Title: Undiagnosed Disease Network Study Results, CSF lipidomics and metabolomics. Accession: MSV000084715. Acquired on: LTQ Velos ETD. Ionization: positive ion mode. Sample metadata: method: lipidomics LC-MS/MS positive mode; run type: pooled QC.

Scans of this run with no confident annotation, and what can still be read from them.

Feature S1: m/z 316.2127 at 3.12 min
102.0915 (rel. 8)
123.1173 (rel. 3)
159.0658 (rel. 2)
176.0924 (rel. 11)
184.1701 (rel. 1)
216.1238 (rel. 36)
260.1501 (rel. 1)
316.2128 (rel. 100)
[M+H]+ of C16H29NO5; best candidate, uncertain: COC(=O)CCC(=O)OCCN1C(C)(C)CC(O)CC1(C)C.
Assigned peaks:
- 102.0915 = C5H12NO+
- 123.1173 = C9H15+
- 159.0658 = C7H11O4+
- 176.0924 = C7H14NO4+
- 216.1238 = C10H18NO4+
- 260.1501 = C12H22NO5+ loss of C4H8
- 316.2128 = precursor
Structure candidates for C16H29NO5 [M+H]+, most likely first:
- 64% COC(=O)CCC(=O)OCCN1C(C)(C)CC(O)CC1(C)C
- 6% C=C(CC(=O)OC)OOCCN1C(C)(C)CC(O)CC1(C)C
- 3% COC(=O)CCC(=O)OCCN1C(C)(C)CCC(O)C1(C)C
- 27% other

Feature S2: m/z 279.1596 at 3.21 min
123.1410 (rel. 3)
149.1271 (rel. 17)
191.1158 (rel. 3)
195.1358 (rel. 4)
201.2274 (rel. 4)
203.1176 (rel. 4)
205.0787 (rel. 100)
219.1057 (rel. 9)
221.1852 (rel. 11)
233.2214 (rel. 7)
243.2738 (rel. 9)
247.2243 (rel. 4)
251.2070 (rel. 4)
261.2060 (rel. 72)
Composition C16H23O4+; not identified further. This scan alone may not settle the call. Much of the strong signal is not assigned to this ion.

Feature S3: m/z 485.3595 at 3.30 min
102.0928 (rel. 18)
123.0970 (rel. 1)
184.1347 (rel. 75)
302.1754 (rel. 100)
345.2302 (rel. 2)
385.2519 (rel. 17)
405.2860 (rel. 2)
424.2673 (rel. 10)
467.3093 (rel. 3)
Composition C26H49N2O6+; not identified further. This scan alone may not settle the call.

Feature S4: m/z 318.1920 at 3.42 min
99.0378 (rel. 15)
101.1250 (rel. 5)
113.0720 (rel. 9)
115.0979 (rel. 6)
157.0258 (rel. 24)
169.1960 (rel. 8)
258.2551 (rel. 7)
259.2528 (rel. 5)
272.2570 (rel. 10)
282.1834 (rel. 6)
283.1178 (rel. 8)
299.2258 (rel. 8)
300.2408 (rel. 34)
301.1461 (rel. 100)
Composition C15H28NO6+; not identified further. This scan alone may not settle the call.

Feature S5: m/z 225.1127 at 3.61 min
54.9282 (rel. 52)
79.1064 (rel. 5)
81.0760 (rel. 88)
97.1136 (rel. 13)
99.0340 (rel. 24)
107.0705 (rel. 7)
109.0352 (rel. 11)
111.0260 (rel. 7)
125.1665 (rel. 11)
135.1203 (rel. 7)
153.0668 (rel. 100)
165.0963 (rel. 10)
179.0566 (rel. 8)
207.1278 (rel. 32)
Ion formula probably C12H17O4+. This scan alone may not settle the call. Much of the strong signal is not assigned to this ion.

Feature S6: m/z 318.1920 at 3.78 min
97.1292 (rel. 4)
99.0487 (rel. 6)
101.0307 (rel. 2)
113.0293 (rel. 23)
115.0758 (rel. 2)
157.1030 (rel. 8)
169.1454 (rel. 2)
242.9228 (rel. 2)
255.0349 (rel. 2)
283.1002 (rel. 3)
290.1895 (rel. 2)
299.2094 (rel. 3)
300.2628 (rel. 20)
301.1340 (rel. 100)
Composition C15H28NO6+; not identified further. This scan alone may not settle the call. Much of the strong signal is not assigned to this ion.

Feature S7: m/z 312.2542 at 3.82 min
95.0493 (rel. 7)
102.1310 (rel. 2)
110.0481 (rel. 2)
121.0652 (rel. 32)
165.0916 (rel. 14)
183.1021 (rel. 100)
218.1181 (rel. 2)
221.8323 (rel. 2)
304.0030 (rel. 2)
[M+NH4]+ of C18H30O3; a weak lead is NP-40, CC(C)(C)CC(C)(C)c1ccc(OCCOCCO)cc1 or something close to it.
Assigned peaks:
- 95.0493 = C6H7O+
- 121.0652 = C8H9O+
- 165.0916 = C10H13O2+
- 183.1021 = C10H15O3+
Structure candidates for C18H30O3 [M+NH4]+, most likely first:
- 44% NP-40, CC(C)(C)CC(C)(C)c1ccc(OCCOCCO)cc1
- 56% other

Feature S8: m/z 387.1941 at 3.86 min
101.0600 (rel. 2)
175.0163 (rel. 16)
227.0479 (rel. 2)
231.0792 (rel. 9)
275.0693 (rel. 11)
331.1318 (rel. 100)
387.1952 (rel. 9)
Ranked ion formulas (unconfirmed): C19H32O6P+ 0.56. Top candidate: [M+H]+ of C19H31O6P. If C19H32O6P+: assigned ions: 331.1318 C15H24O6P+, 275.0693 C11H16O6P+, 231.0792 C10H16O4P+, 175.0163 C6H8O4P+. Losses from the precursor: C4H8 to 331.1318.

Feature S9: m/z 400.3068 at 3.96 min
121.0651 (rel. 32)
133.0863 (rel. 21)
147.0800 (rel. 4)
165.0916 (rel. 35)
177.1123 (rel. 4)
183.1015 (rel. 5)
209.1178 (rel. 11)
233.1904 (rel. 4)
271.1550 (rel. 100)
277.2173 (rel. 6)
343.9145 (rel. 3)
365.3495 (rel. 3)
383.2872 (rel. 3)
[M+NH4]+ of C22H38O5; a weak lead is Triton X-45(n=4), CC(C)(C)CC(C)(C)c1ccc(OCCOCCOCCOCCO)cc1 or something close to it.
Assigned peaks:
- 121.0651 = C8H9O+
- 147.0800 = C10H11O+
- 165.0916 = C10H13O2+
- 183.1015 = C10H15O3+
- 209.1178 = C12H17O3+
- 271.1550 = C14H23O5+
Structure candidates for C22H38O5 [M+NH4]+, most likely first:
- 43% Triton X-45(n=4), CC(C)(C)CC(C)(C)c1ccc(OCCOCCOCCOCCO)cc1
- 4% CCCCCC(C)(C)c1ccc(OCCOCCOCCOCCO)cc1
- 53% other

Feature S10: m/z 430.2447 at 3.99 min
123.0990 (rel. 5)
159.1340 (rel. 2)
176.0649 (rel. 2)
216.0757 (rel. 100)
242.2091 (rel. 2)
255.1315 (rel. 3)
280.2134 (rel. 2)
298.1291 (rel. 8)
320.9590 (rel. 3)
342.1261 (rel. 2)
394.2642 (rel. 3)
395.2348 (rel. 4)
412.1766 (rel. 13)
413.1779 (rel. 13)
Composition C21H36NO8+; not identified further. This scan alone may not settle the call. Much of the strong signal is not assigned to this ion.

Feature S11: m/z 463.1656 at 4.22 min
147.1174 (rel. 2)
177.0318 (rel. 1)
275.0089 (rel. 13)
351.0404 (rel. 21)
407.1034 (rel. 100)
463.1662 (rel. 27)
Ranked ion formulas (unconfirmed): C20H33O8P2+ 0.44; C29H23N2O4+ 0.09. Losses from the precursor: C4H8 to 407.1034.

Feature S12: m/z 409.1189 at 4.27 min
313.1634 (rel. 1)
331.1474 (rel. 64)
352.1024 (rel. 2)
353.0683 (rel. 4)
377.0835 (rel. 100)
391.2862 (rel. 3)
Likely metal adduct ion. This scan alone may not settle the call.

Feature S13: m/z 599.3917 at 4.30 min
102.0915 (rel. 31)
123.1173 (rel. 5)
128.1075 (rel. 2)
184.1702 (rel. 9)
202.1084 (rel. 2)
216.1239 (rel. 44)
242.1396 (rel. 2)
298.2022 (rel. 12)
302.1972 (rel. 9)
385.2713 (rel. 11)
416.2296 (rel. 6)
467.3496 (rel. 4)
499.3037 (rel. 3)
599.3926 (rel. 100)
Ranked ion formulas (unconfirmed): C31H55N2O9+ 0.76. If C31H55N2O9+: peaks explained: 499.3037 C25H43N2O8+, 467.3496 C26H47N2O5+, 416.2296 C20H34NO8+, 385.2713 C20H37N2O5+, 302.1972 C15H28NO5+, 298.2022 C16H28NO4+, 242.1396 C12H20NO4+, 216.1239 C10H18NO4+, 184.1702 C11H22NO+, 123.1173 C9H15+, 102.0915 C5H12NO+.

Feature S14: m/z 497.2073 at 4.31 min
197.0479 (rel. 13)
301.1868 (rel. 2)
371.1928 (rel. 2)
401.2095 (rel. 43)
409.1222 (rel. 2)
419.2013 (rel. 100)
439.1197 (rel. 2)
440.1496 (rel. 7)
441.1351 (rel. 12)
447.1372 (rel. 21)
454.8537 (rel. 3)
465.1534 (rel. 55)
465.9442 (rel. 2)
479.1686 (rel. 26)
Ion formula probably C25H30ClN6O3+. This scan alone may not settle the call.

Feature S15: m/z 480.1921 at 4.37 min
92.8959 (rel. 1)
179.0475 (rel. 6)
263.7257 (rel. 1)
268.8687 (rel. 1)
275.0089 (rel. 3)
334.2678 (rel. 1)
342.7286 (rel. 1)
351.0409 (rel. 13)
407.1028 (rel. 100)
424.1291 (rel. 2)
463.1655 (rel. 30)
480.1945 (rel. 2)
Losses from the precursor: NH3 to 463.1655.

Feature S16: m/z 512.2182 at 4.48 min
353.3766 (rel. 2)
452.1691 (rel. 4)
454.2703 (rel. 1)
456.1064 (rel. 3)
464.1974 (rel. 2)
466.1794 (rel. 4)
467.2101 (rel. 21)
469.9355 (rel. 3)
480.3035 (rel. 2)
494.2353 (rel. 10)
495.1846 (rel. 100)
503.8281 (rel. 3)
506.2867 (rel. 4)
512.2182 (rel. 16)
Ion formula probably C25H31ClN7O3+.

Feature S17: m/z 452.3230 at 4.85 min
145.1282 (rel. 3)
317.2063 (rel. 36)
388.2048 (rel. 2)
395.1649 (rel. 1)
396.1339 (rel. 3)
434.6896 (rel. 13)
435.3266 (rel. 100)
Composition C22H46NO8+; not identified further. This scan alone may not settle the call. Much of the strong signal is not assigned to this ion.

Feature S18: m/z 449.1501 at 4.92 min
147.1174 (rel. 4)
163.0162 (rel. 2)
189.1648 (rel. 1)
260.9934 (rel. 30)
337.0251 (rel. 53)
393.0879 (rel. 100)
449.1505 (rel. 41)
Ranked ion formulas (unconfirmed): C19H31O8P2+ 0.40; C24H27NaO5P+ 0.09. Losses from the precursor: C4H8 to 393.0879.

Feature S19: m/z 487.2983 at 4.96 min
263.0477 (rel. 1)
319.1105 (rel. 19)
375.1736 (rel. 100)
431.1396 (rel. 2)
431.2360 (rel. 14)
[M+H]+ of C29H43O4P; best candidate, uncertain: CC(C)(C)c1cc2c(c(C(C)(C)C)c1)OP(=O)(O)Oc1c(cc(C(C)(C)C)cc1C(C)(C)C)C2. Likely class: Organic phosphoric acids and derivatives.
Assigned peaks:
- 319.1105 = C17H20O4P+
- 375.1736 = C21H28O4P+
- 431.2360 = C25H36O4P+ loss of C4H8
Structure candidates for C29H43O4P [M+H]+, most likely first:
- 53% CC(C)(C)c1cc2c(c(C(C)(C)C)c1)OP(=O)(O)Oc1c(cc(C(C)(C)C)cc1C(C)(C)C)C2
- 4% CC(C)(C)c1ccc2c(C(C)(C)C)c1Cc1c(C(C)(C)C)ccc(c1C(C)(C)C)OP(=O)(O)O2
- 4% COP1(=O)Oc2c(cc(C(C)(C)C)cc2C(C)(C)C)-c2cc(C(C)(C)C)cc(C(C)(C)C)c2O1
- 4% CC(C)(C)c1cc2c(c(C(C)(C)C)c1)Cc1c(cc(C(C)(C)C)cc1C(C)(C)C)OP(=O)(O)O2
- 35% other

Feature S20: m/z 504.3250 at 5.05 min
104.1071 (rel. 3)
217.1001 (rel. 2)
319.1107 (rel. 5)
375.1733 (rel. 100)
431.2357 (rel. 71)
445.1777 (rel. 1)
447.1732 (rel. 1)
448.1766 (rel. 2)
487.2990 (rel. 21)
Ion formula probably C29H47NO4P+.
Assigned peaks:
- 319.1107 = C17H20O4P+
- 375.1733 = C21H28O4P+
- 431.2357 = C25H36O4P+ loss of C4H11N
- 487.2990 = C29H44O4P+ loss of NH3
Structure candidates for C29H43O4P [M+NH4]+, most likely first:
- 47% CC(C)(C)c1cc2c(c(C(C)(C)C)c1)OP(=O)(O)Oc1c(cc(C(C)(C)C)cc1C(C)(C)C)C2
- 53% other

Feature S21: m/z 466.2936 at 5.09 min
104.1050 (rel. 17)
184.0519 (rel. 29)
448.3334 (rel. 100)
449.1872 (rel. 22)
Ion formula probably C22H45NO7P+. Much of the strong signal is not assigned to this ion.

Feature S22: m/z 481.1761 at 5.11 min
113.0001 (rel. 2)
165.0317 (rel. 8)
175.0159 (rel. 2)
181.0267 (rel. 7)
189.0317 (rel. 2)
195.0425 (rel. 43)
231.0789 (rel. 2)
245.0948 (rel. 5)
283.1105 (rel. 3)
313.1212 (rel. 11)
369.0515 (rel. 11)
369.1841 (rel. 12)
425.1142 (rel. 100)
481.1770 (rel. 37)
Ranked ion formulas (unconfirmed): C20H35O9P2+ 0.49; C25H31NaO6P+ 0.24. Losses from the precursor: C4H8 to 425.1142.

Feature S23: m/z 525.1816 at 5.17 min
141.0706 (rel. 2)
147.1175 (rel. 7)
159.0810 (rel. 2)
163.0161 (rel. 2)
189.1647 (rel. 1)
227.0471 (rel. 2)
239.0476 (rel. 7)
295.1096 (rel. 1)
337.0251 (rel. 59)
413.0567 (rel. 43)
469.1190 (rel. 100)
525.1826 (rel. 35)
Ion formula probably C25H35O8P2+.
Assigned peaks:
- 147.1175 = C11H15+
- 239.0476 = C11H12O4P+
- 337.0251 = C11H15O8P2+
- 413.0567 = C17H19O8P2+
- 469.1190 = C21H27O8P2+ loss of C4H8
- 525.1826 = precursor
Structure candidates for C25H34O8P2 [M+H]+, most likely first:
- 13% CC(C)(C)c1ccc(OP2(=O)OCC3(COP(=O)(Oc4ccccc4)OC3)CO2)c(C(C)(C)C)c1 (in silico)
- 87% other

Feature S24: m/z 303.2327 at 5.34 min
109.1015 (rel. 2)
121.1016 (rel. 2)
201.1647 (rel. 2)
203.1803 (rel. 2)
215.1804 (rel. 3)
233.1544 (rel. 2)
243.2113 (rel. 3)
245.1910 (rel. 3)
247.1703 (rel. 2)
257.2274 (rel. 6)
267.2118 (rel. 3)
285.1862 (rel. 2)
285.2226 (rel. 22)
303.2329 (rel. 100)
Ion formula probably C20H31O2+. This scan alone may not settle the call.
Assigned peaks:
- 109.1015 = C8H13+
- 121.1016 = C9H13+
- 201.1647 = C15H21+
- 203.1803 = C15H23+
- 215.1804 = C16H23+ loss of C4H8O2
- 233.1544 = C15H21O2+ loss of C5H10
- 243.2113 = C18H27+ loss of C2H4O2
- 245.1910 = C17H25O+ loss of C3H6O
- 247.1703 = C16H23O2+ loss of C4H8
- 257.2274 = C19H29+ loss of CH2O2
- 267.2118 = C20H27+ loss of 2 H2O
- 285.2226 = C20H29O+ loss of H2O
- 303.2329 = precursor

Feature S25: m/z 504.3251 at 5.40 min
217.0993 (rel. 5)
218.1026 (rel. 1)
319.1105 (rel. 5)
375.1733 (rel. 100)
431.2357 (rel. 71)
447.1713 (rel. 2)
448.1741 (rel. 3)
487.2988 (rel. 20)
Ion formula probably C29H47NO4P+.
Assigned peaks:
- 217.0993 = C10H18O3P+
- 319.1105 = C17H20O4P+
- 375.1733 = C21H28O4P+
- 431.2357 = C25H36O4P+ loss of C4H11N
- 487.2988 = C29H44O4P+ loss of NH3
Structure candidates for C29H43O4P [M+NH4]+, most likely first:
- 47% CC(C)(C)c1cc2c(c(C(C)(C)C)c1)OP(=O)(O)Oc1c(cc(C(C)(C)C)cc1C(C)(C)C)C2
- 53% other

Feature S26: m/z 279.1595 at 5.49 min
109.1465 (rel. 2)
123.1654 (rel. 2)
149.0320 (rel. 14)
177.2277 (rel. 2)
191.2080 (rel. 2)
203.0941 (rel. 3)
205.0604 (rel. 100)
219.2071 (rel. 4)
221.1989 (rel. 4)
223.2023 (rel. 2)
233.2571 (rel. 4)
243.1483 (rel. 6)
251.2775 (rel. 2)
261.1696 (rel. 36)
Composition C16H23O4+; not identified further. This scan alone may not settle the call. Much of the strong signal is not assigned to this ion.

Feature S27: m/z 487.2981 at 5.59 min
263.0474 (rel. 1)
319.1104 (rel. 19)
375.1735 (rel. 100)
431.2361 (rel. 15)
[M+H]+ of C29H43O4P; best candidate, uncertain: CC(C)(C)c1cc2c(c(C(C)(C)C)c1)OP(=O)(O)Oc1c(cc(C(C)(C)C)cc1C(C)(C)C)C2.
Assigned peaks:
- 319.1104 = C17H20O4P+
- 375.1735 = C21H28O4P+
- 431.2361 = C25H36O4P+ loss of C4H8
Structure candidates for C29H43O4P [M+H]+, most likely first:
- 54% CC(C)(C)c1cc2c(c(C(C)(C)C)c1)OP(=O)(O)Oc1c(cc(C(C)(C)C)cc1C(C)(C)C)C2
- 4% CC(C)(C)c1ccc2c(C(C)(C)C)c1Cc1c(C(C)(C)C)ccc(c1C(C)(C)C)OP(=O)(O)O2
- 4% COP1(=O)Oc2c(cc(C(C)(C)C)cc2C(C)(C)C)-c2cc(C(C)(C)C)cc(C(C)(C)C)c2O1
- 4% CC(C)(C)c1cc2c(c(C(C)(C)C)c1)Cc1c(cc(C(C)(C)C)cc1C(C)(C)C)OP(=O)(O)O2
- 34% other

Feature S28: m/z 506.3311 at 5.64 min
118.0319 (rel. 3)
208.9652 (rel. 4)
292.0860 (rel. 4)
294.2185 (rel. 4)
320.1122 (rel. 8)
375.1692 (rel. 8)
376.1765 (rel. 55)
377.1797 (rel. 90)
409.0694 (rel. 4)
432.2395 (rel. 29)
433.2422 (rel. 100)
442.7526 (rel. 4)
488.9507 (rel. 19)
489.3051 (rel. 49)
Ion formula probably C29H47NO4P+. What was isolated is the M+2 isotope of that ion.

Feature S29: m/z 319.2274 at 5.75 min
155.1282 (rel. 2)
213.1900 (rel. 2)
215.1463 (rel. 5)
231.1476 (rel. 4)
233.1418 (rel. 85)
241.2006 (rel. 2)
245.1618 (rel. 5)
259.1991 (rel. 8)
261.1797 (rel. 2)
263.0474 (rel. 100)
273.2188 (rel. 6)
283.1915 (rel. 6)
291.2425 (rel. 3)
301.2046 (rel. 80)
Ion formula probably C20H31O3+. This scan alone may not settle the call. Much of the strong signal is not assigned to this ion.
